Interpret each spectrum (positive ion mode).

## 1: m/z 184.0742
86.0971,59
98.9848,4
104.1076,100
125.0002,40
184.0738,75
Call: Ion formula C5H15NO4P+; adduct and structure open. A better scan would help confirm this. RT = 0.7 min.
Assigned peaks: 86.0971: C5H12N+ loss of H3PO4 | 98.9848: H4O4P+ loss of C5H11N | 104.1076: C5H14NO+ loss of HPO3 | 125.0002: C2H6O4P+ loss of C3H9N | 184.0738: precursor

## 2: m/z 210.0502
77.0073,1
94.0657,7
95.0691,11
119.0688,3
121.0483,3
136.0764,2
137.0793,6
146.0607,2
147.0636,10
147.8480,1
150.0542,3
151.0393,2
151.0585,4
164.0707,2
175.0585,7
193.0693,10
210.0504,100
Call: No annotation. RT = 1.1 min

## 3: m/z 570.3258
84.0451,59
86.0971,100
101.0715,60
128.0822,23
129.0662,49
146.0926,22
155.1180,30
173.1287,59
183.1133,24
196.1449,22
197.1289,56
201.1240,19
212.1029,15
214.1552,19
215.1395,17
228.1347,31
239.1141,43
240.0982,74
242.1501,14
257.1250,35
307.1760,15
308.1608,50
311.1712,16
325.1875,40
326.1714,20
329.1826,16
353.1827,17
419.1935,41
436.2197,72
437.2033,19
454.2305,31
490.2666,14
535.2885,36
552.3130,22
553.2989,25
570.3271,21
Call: Best ion formula, uncertain: C25H44N7O8+. RT = 3.1 min.
Assigned peaks: 84.0451: C4H6NO+ | 86.0971: C5H12N+ | 101.0715: C4H9N2O+ | 128.0822: C5H10N3O+ | 129.0662: C5H9N2O2+ | 146.0926: C5H12N3O2+ | 155.1180: C8H15N2O+ | 173.1287: C8H17N2O2+ | 183.1133: C9H15N2O2+ | 196.1449: C10H18N3O+ | 197.1289: C10H17N2O2+ | 201.1240: C9H17N2O3+ | 212.1029: C7H12N6O2+• | 214.1552: C10H20N3O2+ | 215.1395: C10H19N2O3+ | 228.1347: C10H18N3O3+ | 240.0982: C10H14N3O4+ | 242.1501: C11H20N3O3+ | 307.1760: C14H27O7+ | 311.1712: C13H27O8+ | 329.1826: C14H25N4O5+ | 353.1827: C16H25N4O5+ | 436.2197: C20H30N5O6+ | 437.2033: C18H27N7O6+• | 454.2305: C20H32N5O7+ | 490.2666: C24H36N5O6+ loss of CH8N2O2 | 535.2885: C25H39N6O7+ loss of H2O + NH3 | 553.2989: C25H41N6O8+ loss of NH3 | 570.3271: precursor

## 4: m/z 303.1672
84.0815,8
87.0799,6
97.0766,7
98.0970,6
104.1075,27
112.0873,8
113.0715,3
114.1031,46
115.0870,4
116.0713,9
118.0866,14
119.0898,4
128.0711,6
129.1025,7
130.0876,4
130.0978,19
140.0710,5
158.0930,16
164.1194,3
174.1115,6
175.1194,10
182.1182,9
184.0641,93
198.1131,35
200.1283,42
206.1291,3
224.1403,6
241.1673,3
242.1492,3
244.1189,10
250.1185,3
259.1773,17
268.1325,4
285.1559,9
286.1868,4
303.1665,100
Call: Best ion formula, uncertain: C12H23N4O5+. Likely class: Carboxylic acids and derivatives. RT = 0.6 min.
Assigned peaks: 84.0815: C5H10N+ | 97.0766: C5H9N2+ | 98.0970: C6H12N+ | 104.1075: C5H14NO+ | 112.0873: C5H10N3+ | 114.1031: C5H12N3+ | 115.0870: C5H11N2O+ | 116.0713: C5H10NO2+ | 118.0866: C5H12NO2+ | 128.0711: C6H10NO2+ | 129.1025: C6H13N2O+ | 130.0876: C6H12NO2+ | 130.0978: C5H12N3O+ | 140.0710: C7H10NO2+ | 158.0930: C6H12N3O2+ | 175.1194: C6H15N4O2+ | 182.1182: C10H16NO2+ | 184.0641: C11H8N2O+• | 198.1131: C10H16NO3+ | 200.1283: C10H18NO3+ | 224.1403: C11H18N3O2+ loss of CH5NO3 | 244.1189: C11H18NO5+ loss of CH5N3 | 259.1773: C11H23N4O3+ loss of CO2 | 303.1665: precursor

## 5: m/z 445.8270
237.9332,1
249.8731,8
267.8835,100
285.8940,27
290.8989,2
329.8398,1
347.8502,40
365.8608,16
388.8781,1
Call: Likely inorganic or metal-containing ion. RT = 0.7 min

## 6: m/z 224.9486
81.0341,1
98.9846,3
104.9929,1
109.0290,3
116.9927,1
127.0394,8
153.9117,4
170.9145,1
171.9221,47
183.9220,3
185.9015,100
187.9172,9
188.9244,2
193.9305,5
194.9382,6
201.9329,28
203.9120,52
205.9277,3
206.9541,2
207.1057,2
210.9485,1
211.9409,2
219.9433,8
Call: Likely inorganic or metal-containing ion. RT = 0.8 min

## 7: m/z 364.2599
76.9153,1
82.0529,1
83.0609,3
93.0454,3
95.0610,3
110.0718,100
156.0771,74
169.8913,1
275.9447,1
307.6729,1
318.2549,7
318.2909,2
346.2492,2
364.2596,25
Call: Tentatively the lipid FA 14:1 amide of histidine (C20H33N3O3, [M+H]+). RT = 4.4 min.
Assigned peaks: 110.0718: C5H8N3+ | 156.0771: C6H10N3O2+ | 318.2549: C19H32N3O+ loss of CH2O2 | 364.2596: precursor

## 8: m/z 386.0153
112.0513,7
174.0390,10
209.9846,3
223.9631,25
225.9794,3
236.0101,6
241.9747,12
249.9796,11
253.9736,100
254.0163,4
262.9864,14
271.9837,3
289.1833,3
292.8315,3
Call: Likely inorganic or metal-containing ion. RT = 0.9 min

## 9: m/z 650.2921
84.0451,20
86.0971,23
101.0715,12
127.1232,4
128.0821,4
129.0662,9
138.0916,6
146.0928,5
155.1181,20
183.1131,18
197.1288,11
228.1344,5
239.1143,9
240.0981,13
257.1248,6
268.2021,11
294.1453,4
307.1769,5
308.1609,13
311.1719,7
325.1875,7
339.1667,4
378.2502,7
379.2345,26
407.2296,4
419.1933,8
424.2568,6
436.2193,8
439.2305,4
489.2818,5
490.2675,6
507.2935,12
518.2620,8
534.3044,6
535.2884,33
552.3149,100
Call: Mass differences fit H3PO4 to 552.3149. Small ions: 155.1181 C8H15N2O+, 138.0916 C8H12NO+, 129.0662 C5H9N2O2+, 101.0715 C4H9N2O+, 86.0971 C5H12N+, 84.0451 C4H6NO+. RT = 2.7 min

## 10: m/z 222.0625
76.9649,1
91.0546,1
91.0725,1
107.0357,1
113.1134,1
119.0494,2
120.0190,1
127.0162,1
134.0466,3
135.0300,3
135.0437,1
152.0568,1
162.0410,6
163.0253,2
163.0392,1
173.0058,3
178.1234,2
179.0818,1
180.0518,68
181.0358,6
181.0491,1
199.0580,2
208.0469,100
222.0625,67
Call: [M+H]+ of C8H7N5O3; a weak lead is COC(=O)c1cnc2nc(N)[nH]c(=O)c2n1 or something close to it. Likely class: Pteridines and derivatives. RT = 2.3 min.
Assigned peaks: 162.0410: C6H4N5O+ loss of C2H4O2 | 180.0518: C6H6N5O2+ loss of C2H2O | 181.0358: C6H5N4O3+ loss of C2H3N | 208.0469: C7H6N5O3+ loss of CH2 | 222.0625: precursor
Ranked candidates for C8H7N5O3 [M+H]+: COC(=O)c1cnc2nc(N)[nH]c(=O)c2n1 33% | none of these 67%

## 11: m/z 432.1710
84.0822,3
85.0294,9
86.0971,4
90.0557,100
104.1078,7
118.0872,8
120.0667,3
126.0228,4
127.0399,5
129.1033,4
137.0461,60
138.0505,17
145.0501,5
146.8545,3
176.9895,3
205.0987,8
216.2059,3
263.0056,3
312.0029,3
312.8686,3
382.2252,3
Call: Small ions: 137.0461 C5H5N4O+, 127.0399 C6H7O3+, 118.0872 C5H12NO2+, 104.1078 C5H14NO+, 90.0557 C3H8NO2+. Ranked ion formulas (unconfirmed): C20H26N5O4S+, score 0.36. RT = 0.6 min

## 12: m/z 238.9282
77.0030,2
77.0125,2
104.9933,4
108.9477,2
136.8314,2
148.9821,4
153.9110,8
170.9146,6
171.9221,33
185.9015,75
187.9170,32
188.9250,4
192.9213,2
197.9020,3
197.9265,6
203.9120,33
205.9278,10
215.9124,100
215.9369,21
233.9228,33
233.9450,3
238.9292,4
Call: Likely inorganic or metal-containing ion. RT = 0.8 min

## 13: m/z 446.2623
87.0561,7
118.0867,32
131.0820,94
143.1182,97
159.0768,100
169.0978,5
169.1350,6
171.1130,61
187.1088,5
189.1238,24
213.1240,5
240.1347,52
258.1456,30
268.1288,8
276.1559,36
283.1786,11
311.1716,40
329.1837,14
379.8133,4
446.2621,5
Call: Best ion formula, uncertain: C19H36N5O7+. RT = 2.6 min.
Assigned peaks: 87.0561: C3H7N2O+ | 118.0867: C5H12NO2+ | 131.0820: C5H11N2O2+ | 143.1182: C7H15N2O+ | 159.0768: C6H11N2O3+ | 169.0978: C8H13N2O2+ | 169.1350: C9H17N2O+ | 171.1130: C8H15N2O2+ | 187.1088: C8H15N2O3+ | 189.1238: C8H17N2O3+ | 213.1240: C10H17N2O3+ | 240.1347: C11H18N3O3+ | 258.1456: C11H20N3O4+ | 276.1559: C11H22N3O5+ | 329.1837: C14H25N4O5+ | 446.2621: precursor

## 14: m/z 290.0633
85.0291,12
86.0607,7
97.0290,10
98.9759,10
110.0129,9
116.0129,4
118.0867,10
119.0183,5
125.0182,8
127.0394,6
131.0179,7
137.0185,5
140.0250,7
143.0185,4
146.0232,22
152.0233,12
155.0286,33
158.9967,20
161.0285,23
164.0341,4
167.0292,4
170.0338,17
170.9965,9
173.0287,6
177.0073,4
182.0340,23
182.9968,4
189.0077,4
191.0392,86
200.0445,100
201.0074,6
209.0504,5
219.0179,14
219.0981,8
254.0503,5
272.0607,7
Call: Small ions: 127.0394 C6H7O3+, 118.0867 C5H12NO2+, 97.0290 C5H5O2+, 86.0607 C4H8NO+, 85.0291 C4H5O2+. RT = 0.6 min

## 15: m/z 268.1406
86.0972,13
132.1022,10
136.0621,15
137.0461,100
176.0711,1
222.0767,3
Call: C11H18N5O3+; most likely C11H17N5O3 as [M+H]+. No structure assigned. Likely class: Carboxylic acids and derivatives. RT = 0.8 min.
Assigned peaks: 86.0972: C5H12N+ | 132.1022: C6H14NO2+ | 136.0621: C5H6N5+ | 137.0461: C5H5N4O+

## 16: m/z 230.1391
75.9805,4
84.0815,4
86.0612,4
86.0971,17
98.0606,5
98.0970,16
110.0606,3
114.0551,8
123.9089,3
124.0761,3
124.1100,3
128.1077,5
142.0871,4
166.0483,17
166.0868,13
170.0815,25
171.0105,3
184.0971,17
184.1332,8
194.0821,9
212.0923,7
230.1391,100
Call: C11H20NO4+; most likely C11H19NO4 as [M+H]+. No structure assigned. RT = 0.8 min.
Assigned peaks: 84.0815: C5H10N+ | 86.0612: C4H8NO+ | 86.0971: C5H12N+ | 98.0606: C5H8NO+ | 98.0970: C6H12N+ | 110.0606: C6H8NO+ | 114.0551: C5H8NO2+ | 124.0761: C7H10NO+ | 128.1077: C7H14NO+ | 142.0871: C7H12NO2+ loss of C4H8O2 | 166.0868: C9H12NO2+ loss of C2H8O2 | 170.0815: C8H12NO3+ loss of C3H8O | 184.0971: C9H14NO3+ loss of C2H6O | 184.1332: C10H18NO2+ loss of CH2O2 | 230.1391: precursor
Ranked candidates for C11H19NO4 [M+H]+: O=C(O)CCCC(NC1CCCC1)C(=O)O 14% | CC(C)CC(C(=O)O)N1CCCC1C(=O)O 11% | none of these 75%

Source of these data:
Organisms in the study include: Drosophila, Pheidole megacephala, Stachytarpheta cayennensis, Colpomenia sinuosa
Mass spectrometer: Q Exactive
This injection: extract: methanol-water (4:1); material: insect; method: C18 reverse phase, positive mode, Q Exactive; latitude and longitude as deposited: 21.62 N, 158.02 W
Dataset: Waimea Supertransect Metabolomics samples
